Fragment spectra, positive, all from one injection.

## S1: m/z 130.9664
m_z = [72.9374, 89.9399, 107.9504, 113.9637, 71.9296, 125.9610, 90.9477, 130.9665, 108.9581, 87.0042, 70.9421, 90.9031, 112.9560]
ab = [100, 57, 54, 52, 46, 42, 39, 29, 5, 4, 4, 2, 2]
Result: Reads as inorganic or metal-containing ion. Estimated probability 0.80. It comes off at 2 s.

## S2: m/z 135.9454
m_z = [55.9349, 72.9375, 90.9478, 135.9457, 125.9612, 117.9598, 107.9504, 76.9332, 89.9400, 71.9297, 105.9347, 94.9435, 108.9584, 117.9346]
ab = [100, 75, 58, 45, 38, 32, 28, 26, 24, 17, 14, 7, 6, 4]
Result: Reads as inorganic or metal-containing ion. Estimated probability 0.80. It comes off at 3 s.

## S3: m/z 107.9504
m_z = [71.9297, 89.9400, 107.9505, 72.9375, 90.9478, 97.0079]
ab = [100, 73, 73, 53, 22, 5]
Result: Reads as inorganic or metal-containing ion. Estimated probability 0.80. It comes off at 3 s.

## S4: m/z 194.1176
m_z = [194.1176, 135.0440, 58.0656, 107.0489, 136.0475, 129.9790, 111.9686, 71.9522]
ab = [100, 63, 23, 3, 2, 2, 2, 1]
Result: Mass differences fit C3H9N to 135.0440. [M]+ of C11H16NO2; best candidate, uncertain: (4-carboxyphenyl)methyl-trimethylazanium, C[N+](C)(C)Cc1ccc(C(=O)O)cc1. Estimated probability 0.58. It comes off at 3 s.
Candidates for C11H16NO2 [M]+, with the chance of each: (4-carboxyphenyl)methyl-trimethylazanium, C[N+](C)(C)Cc1ccc(C(=O)O)cc1 (0.58) | (3-carboxyphenyl)methyl-trimethylazanium, C[N+](C)(C)Cc1cccc(C(=O)O)c1 (0.06) | not listed (0.36)

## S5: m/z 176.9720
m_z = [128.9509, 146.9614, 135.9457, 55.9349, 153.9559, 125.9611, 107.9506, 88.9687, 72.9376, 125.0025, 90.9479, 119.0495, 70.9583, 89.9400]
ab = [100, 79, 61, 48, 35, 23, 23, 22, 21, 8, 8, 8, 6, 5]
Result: Reads as inorganic or metal-containing ion. Estimated probability 0.80. It comes off at 3 s.

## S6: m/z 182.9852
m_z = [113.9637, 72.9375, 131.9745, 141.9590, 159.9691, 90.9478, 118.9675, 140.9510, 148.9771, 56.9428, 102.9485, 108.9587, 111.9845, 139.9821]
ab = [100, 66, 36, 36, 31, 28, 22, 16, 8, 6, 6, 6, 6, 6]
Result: Reads as inorganic or metal-containing ion. Estimated probability 0.80. It comes off at 4 s.

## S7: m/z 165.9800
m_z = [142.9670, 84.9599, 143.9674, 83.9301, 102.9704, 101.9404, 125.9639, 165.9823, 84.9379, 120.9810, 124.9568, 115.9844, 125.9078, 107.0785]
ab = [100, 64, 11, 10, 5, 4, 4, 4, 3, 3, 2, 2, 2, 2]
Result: Reads as inorganic or metal-containing ion. Estimated probability 0.80. It comes off at 4 s.

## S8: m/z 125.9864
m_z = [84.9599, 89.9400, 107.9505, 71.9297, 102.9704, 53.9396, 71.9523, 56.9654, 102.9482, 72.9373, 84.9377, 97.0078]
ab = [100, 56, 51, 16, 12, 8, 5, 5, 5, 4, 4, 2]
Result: Reads as inorganic or metal-containing ion. Estimated probability 0.80. It comes off at 4 s.

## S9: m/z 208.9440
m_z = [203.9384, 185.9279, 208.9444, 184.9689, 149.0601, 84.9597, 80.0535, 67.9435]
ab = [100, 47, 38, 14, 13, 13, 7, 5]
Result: Reads as inorganic or metal-containing ion. A better scan would help confirm this. Estimated probability 0.78. It comes off at 4 s.

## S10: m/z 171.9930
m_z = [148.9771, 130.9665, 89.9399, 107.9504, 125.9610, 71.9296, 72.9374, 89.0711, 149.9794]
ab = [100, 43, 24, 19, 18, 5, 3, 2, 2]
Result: Reads as inorganic or metal-containing ion. Estimated probability 0.80. It comes off at 5 s.

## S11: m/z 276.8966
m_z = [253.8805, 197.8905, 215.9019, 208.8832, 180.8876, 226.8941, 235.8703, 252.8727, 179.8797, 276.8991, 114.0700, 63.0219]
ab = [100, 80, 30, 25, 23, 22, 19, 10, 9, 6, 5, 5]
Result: Reads as inorganic or metal-containing ion. Estimated probability 0.80. It comes off at 5 s.

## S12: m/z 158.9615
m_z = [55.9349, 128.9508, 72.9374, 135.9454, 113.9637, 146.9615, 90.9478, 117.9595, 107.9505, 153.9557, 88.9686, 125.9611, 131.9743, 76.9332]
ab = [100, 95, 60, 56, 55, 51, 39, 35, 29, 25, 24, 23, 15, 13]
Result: Reads as inorganic or metal-containing ion. Estimated probability 0.80. It comes off at 5 s.

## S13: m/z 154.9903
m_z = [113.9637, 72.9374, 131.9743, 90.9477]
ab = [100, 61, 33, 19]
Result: Reads as inorganic or metal-containing ion. Estimated probability 0.80. It comes off at 6 s.

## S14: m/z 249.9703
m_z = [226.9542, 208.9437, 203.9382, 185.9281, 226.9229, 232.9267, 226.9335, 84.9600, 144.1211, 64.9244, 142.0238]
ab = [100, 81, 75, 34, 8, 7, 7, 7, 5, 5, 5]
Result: Reads as inorganic or metal-containing ion. Estimated probability 0.80. It comes off at 7 s.

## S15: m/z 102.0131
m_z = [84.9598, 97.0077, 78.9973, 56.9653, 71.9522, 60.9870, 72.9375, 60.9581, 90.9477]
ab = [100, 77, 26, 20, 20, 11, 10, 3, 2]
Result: Reads as inorganic or metal-containing ion. Estimated probability 0.80. It comes off at 7 s.

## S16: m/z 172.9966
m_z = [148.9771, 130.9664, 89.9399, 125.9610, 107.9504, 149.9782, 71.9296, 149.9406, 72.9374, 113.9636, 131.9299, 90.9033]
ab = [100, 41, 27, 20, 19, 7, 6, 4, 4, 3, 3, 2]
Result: Reads as inorganic or metal-containing ion. Estimated probability 0.80. It comes off at 7 s.

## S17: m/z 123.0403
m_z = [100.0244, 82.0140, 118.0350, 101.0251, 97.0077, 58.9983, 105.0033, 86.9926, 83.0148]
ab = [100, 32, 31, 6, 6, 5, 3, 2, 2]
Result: Probably not a sample metabolite as such: magnesium adduct ion, MgC4H7N2O+. Estimated probability 0.89. It comes off at 12 s.

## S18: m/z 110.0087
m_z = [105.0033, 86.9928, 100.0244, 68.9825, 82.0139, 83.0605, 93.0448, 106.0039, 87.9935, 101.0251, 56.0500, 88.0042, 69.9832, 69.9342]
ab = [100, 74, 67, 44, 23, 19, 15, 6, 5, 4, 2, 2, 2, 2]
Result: Probably not a sample metabolite as such: magnesium adduct ion, MgC3H4NO2+. Estimated probability 0.96. It comes off at 13 s.

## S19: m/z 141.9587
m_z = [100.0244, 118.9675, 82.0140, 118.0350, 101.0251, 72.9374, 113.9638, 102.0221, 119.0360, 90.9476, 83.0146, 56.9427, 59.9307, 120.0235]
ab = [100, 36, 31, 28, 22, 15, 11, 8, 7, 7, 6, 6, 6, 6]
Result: Reads as inorganic or metal-containing ion. A better scan would help confirm this. Estimated probability 0.78. It comes off at 13 s.

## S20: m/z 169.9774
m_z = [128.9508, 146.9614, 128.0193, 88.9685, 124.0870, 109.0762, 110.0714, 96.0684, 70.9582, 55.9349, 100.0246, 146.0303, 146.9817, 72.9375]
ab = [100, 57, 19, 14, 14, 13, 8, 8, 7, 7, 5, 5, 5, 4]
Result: Reads as inorganic or metal-containing ion. Estimated probability 0.80. It comes off at 13 s.

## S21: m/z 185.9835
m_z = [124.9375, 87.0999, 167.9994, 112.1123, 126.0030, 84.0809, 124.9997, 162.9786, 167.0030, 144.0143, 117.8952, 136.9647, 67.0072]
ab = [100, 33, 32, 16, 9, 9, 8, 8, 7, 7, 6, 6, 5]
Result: Reads as inorganic or metal-containing ion. A better scan would help confirm this. Estimated probability 0.78. It comes off at 14 s.

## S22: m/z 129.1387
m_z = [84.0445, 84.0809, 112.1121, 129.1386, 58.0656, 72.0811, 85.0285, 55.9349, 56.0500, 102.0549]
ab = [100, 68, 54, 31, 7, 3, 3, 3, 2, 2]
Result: Mass differences fit NH3 to 112.1121, C2H7N to 84.0809. Assigned ions: 112.1121 C7H14N+, 84.0809 C5H10N+, 58.0656 C3H8N+. Ion C7H17N2+, likely [M+H]+ of C7H16N2; structure open. Estimated probability 0.89. It comes off at 14 s.
Candidates for C7H16N2 [M+H]+, with the chance of each: 3-pyrrolidin-1-ylpropan-1-amine, NCCCN1CCCC1 (0.28) | 3-(butylideneamino)propan-1-amine, CCCC=NCCCN (0.04) | not listed (0.68)

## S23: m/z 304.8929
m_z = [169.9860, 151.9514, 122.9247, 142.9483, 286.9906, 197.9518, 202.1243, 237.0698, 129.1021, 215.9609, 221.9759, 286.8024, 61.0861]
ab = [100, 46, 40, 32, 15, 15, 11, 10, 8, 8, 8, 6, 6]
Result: Reads as inorganic or metal-containing ion. Estimated probability 0.80. It comes off at 14 s.

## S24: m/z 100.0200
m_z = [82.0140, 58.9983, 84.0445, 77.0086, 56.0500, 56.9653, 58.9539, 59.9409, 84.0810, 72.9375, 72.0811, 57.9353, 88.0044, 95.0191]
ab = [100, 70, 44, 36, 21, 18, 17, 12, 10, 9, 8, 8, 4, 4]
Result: Formula: undetermined. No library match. It comes off at 15 s.

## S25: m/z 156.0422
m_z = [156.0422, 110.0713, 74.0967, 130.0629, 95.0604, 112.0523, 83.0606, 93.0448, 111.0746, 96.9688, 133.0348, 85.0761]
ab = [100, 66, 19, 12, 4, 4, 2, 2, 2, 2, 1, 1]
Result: Reads as inorganic or metal-containing ion. A better scan would help confirm this. Estimated probability 0.78. It comes off at 15 s.

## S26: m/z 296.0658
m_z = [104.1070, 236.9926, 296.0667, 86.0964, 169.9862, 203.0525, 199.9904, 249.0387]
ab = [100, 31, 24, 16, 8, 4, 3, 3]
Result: Mass differences fit C3H9N to 236.9926. Fragments: 236.9926 C5H11KO6P+, 104.1070 C5H14NO+, 86.0964 C5H12N+. Likely Glycero-3-phosphocholine, C[N+](C)(C)CCOP(=O)([O-])OCC(O)CO (C8H20NO6P, [M+K]+). Class: Glycerophospholipids. Estimated probability 0.82. It comes off at 16 s.
Candidates for C8H20NO6P [M+K]+, with the chance of each: Glycero-3-phosphocholine, C[N+](C)(C)CCOP(=O)([O-])OCC(O)CO (0.82) | not listed (0.18)

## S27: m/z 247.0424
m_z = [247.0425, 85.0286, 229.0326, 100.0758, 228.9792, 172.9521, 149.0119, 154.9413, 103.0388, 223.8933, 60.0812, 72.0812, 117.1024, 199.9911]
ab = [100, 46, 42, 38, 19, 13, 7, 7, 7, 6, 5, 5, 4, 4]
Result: Mass differences fit H2O to 229.0326. Composition C7H12NaO8+; not identified further. A better scan would help confirm this. It comes off at 18 s.

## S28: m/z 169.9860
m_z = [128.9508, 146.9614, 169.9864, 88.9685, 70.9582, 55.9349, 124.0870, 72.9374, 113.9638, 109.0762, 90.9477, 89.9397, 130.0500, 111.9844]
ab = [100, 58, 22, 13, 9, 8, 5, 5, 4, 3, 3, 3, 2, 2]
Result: Reads as inorganic or metal-containing ion. Estimated probability 0.80. It comes off at 18 s.

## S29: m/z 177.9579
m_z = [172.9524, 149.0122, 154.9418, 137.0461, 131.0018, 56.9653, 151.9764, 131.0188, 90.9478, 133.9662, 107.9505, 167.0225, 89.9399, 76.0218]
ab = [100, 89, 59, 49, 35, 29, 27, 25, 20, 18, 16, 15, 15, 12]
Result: Reads as inorganic or metal-containing ion. Estimated probability 0.80. It comes off at 18 s.

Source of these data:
Organism or sample type: Mus musculus
MS platform: Q Exactive
This injection: sex: female; method: C18 reverse phase, positive ESI, Q Exactive; extract: methanol-water (1:1)
Dataset: ABX 3D Mouse Plates 17-21
